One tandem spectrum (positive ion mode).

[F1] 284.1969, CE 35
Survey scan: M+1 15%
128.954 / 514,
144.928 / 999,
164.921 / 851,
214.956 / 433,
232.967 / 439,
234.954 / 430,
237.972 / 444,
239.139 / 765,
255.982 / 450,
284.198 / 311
Reads as inorganic or metal-containing ion. This scan alone may not settle the call. Retention time: 970 s.

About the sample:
Acquired on: Q Exactive
Run details: method: HILIC positive mode DDA; material: marine particulate matter on filter; setting: Puget Sound seawater, 8 m depth, summer; latitude and longitude as deposited: 48.15 N, 123.01 W; dose: 90 nM; time: 12 hours; treatment: 13C7,15N-labelled homarine
Project: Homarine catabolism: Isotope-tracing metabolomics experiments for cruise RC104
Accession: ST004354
